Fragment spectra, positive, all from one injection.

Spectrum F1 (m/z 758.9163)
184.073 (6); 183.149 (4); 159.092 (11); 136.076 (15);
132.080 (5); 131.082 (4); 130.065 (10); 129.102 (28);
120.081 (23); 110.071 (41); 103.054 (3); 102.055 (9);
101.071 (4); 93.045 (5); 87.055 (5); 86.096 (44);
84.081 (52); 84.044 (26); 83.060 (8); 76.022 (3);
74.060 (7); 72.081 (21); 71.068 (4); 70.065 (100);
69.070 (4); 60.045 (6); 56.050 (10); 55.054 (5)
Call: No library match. Formula: undetermined. By mass alone: 159.092 C10H11N2+, 136.076 C8H10NO+, 132.080 C9H10N+, 130.065 C9H8N+, 129.102 C6H13N2O+, 120.081 C8H10N+, 110.071 C5H8N3+, 102.055 C4H8NO2+, 86.096 C5H12N+, 84.081 C5H10N+, 84.044 C4H6NO+, 83.060 C4H7N2+, 74.060 C3H8NO+, 72.081 C4H10N+, 70.065 C4H8N+, 60.045 C2H6NO+, 56.050 C3H6N+. Observed at 4.8 min.

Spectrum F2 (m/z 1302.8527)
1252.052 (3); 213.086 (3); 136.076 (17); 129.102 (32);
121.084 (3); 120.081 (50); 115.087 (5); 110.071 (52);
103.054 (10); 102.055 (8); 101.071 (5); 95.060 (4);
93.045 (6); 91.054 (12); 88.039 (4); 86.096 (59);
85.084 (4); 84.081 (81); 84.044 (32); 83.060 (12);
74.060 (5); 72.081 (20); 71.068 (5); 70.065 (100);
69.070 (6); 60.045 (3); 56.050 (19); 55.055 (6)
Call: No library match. Formula: undetermined. By mass alone: 136.076 C8H10NO+, 129.102 C6H13N2O+, 120.081 C8H10N+, 110.071 C5H8N3+, 103.054 C8H7+, 102.055 C4H8NO2+, 93.045 C5H5N2+, 91.054 C7H7+, 86.096 C5H12N+, 84.081 C5H10N+, 84.044 C4H6NO+, 83.060 C4H7N2+, 72.081 C4H10N+, 70.065 C4H8N+, 69.070 C5H9+, 56.050 C3H6N+, 55.055 C4H7+. Observed at 4.8 min.

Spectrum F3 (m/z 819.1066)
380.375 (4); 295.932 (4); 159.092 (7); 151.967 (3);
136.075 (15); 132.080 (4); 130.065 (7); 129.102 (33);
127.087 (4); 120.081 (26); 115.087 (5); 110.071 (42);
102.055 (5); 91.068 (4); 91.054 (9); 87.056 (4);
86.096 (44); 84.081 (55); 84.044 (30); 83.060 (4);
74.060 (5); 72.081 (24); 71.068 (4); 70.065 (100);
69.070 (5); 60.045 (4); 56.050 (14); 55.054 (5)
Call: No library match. Formula: undetermined. By mass alone: 159.092 C10H11N2+, 136.075 C8H10NO+, 130.065 C9H8N+, 129.102 C6H13N2O+, 120.081 C8H10N+, 110.071 C5H8N3+, 91.054 C7H7+, 86.096 C5H12N+, 84.081 C5H10N+, 84.044 C4H6NO+, 72.081 C4H10N+, 70.065 C4H8N+, 56.050 C3H6N+. Observed at 4.8 min.

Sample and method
Organism or sample type: Mus musculus
MS platform: Q Exactive
Study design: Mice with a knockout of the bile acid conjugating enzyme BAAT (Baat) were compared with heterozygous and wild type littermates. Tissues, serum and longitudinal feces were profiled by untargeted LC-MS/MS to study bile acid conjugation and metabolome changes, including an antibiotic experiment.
Run details: extract: 70% methanol; material: liver
Title: BAAT knockout mouse metabolome
